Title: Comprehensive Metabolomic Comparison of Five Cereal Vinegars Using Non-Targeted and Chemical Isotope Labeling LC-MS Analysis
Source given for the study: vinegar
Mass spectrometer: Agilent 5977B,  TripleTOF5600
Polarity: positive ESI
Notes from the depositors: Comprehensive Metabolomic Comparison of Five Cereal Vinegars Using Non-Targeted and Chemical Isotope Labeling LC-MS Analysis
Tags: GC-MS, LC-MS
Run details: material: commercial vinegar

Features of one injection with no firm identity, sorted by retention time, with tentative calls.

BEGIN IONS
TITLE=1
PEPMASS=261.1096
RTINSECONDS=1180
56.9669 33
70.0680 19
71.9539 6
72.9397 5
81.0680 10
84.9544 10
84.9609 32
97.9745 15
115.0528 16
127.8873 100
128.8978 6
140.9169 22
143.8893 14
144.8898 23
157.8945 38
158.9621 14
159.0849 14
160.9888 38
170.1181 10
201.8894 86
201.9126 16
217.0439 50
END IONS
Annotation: Best ion formula, uncertain: C13H18NaO4+. This ion alone may not settle the call. Much of the strong signal is not assigned to this ion.

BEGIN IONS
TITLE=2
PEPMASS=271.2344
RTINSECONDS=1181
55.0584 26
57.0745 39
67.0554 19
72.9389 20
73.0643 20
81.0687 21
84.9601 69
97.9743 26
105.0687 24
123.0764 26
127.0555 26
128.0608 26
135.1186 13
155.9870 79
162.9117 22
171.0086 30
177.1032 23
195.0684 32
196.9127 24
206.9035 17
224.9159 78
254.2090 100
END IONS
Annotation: Neutral losses: NH3 to 254.2090.

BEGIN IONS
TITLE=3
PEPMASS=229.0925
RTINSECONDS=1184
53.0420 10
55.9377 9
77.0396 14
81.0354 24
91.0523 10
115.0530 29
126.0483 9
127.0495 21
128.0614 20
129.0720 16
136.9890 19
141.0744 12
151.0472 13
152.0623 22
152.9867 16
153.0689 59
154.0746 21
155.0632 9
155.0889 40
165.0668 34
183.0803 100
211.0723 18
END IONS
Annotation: Neutral losses: C6H6 to 151.0472.

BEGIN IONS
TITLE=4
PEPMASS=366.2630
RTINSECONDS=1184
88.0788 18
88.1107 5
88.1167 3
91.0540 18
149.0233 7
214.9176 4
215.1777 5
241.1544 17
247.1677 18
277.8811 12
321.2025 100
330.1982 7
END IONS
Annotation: Best ion formula, uncertain: C21H36NO4+. The call may need more than this one scan. Much of the strong signal is not assigned to this ion.

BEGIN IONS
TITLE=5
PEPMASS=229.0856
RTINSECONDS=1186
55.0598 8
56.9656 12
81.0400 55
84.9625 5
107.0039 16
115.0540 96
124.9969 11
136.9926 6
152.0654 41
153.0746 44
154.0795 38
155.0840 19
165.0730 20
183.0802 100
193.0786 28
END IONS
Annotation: Likely formula C14H12O3 ([M+H]+, ion C14H13O3+). Much of the strong signal is not assigned to this ion.

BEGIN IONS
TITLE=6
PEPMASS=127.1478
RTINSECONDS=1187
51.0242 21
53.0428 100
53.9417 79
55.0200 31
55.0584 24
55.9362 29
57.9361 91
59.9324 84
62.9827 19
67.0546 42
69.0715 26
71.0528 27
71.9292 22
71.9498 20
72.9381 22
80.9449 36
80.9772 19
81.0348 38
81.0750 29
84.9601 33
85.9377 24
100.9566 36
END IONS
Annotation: Unassigned.

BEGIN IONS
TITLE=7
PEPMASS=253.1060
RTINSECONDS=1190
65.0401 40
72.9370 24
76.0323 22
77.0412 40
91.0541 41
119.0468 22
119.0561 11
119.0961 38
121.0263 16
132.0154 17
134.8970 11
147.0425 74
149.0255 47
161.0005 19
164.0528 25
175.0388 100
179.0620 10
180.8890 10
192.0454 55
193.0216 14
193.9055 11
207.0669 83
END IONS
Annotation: Best ion formula, uncertain: C13H17O5+. Much of the strong signal is not assigned to this ion.

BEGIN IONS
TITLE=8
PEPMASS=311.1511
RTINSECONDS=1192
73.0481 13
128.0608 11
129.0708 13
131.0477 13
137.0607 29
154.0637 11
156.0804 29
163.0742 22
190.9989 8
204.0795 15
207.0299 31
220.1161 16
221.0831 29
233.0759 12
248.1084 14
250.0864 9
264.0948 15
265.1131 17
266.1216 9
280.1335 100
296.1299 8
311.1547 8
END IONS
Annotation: Low-mass fragments fit 156.0804 C11H10N+, 137.0607 C8H9O2+, 129.0708 C10H9+.

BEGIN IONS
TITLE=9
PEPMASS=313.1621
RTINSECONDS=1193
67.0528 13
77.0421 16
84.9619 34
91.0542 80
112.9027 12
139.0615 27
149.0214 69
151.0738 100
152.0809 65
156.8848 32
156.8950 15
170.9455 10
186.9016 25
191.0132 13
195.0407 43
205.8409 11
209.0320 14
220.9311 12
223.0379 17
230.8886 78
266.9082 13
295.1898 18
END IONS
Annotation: Best ion formula, uncertain: C19H22NO3+. What was isolated is the M+1 isotope of that ion.

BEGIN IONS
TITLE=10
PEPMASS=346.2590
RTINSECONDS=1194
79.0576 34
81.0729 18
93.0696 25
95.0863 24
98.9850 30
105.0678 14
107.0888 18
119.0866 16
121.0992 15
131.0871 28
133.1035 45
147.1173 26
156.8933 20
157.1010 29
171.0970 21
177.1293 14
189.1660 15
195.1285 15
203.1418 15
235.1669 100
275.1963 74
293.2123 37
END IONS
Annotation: Best ion formula, uncertain: C18H36NO5+. The call may need more than this one scan. Much of the strong signal is not assigned to this ion.

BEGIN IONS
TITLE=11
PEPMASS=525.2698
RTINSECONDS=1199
119.0493 9 C8H7O+
136.0758 100 C8H10NO+
171.1489 18 C9H19N2O+
199.1426 16
235.1410 64 C8H19N4O4+
263.1347 45 C9H19N4O5+
263.1497 20
269.0133 9
299.1469 67 C13H21N3O5+•
317.1879 7 C18H25N2O3+
327.1335 55 C18H19N2O4+
362.1970 26 C20H28NO5+
389.1434 38
426.1973 83
479.1668 6
497.2859 25
END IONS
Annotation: Best ion formula, uncertain: C28H37N4O6+. Estimated probability 0.86.

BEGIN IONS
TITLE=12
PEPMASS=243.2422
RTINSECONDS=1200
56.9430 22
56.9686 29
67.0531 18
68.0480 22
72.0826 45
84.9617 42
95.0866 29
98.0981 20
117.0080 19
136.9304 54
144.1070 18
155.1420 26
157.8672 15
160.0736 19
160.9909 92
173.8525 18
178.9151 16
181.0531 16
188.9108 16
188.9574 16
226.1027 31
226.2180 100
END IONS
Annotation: Best ion formula, uncertain: C14H31N2O+. This scan alone may not settle the call. Much of the strong signal is not assigned to this ion.

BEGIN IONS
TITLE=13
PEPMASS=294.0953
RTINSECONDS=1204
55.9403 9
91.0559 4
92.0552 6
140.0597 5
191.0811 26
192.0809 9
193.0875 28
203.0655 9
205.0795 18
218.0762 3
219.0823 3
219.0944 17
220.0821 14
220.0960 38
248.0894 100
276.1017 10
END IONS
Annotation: The ion is C17H13N2O3+. What was isolated is the M+1 isotope of that ion.

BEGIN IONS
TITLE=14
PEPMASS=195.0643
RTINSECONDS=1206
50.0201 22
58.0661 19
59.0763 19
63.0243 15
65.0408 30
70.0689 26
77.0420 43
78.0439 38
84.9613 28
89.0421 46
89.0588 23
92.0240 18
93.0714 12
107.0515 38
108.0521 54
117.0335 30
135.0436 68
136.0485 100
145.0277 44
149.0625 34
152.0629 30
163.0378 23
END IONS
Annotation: Likely formula C10H10O4 ([M+H]+, ion C10H11O4+). Much of the strong signal is not assigned to this ion.

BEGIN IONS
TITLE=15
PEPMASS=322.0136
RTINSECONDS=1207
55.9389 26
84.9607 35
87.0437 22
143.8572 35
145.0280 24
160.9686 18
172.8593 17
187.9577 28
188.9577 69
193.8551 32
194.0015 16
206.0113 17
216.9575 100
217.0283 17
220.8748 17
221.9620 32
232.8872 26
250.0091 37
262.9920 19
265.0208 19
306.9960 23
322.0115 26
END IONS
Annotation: Reads as inorganic or metal-containing ion. Estimated probability 0.65.

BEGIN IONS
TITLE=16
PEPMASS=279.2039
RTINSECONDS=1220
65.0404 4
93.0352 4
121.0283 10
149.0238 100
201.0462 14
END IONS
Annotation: The ion is C14H28N2NaO2+. This ion alone may not settle the call.

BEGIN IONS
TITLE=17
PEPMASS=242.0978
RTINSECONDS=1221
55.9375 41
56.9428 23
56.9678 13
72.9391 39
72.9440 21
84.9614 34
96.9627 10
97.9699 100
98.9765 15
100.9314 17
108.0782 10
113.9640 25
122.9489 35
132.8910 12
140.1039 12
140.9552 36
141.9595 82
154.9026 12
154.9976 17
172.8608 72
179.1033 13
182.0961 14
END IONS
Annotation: No annotation.

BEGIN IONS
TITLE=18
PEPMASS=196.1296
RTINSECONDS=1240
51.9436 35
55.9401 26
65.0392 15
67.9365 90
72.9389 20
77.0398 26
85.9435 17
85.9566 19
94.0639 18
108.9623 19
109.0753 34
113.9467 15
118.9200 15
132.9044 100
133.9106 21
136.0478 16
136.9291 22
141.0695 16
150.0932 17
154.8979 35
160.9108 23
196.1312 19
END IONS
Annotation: Unassigned.

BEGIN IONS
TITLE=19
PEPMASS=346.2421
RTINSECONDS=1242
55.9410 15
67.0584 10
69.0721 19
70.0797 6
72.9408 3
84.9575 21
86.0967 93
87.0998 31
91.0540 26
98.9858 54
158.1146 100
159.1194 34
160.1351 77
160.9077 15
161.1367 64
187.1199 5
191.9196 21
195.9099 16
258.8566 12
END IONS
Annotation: Low-mass fragments fit 91.0540 C7H7+, 86.0967 C5H12N+.

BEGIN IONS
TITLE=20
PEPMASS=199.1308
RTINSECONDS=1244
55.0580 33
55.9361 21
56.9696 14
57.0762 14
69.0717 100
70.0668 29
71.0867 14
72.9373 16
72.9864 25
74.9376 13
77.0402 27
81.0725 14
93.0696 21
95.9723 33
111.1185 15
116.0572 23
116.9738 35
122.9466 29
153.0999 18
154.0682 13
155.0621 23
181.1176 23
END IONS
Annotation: Low-mass fragments fit 93.0696 C7H9+.

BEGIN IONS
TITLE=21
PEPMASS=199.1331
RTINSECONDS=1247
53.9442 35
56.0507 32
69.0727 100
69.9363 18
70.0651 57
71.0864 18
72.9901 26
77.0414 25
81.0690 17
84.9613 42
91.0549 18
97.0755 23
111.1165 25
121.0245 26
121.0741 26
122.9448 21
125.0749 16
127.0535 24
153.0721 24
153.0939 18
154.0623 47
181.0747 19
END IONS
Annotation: Low-mass fragments fit 111.1165 C8H15+, 71.0864 C5H11+.

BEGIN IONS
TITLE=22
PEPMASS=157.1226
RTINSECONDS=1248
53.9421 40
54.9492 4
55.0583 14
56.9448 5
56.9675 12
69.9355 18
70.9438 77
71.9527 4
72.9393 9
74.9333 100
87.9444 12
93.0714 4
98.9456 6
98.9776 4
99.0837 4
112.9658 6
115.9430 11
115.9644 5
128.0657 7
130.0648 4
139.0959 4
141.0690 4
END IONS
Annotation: Likely formula C9H16O2 ([M+H]+, ion C9H17O2+). Much of the strong signal is not assigned to this ion.
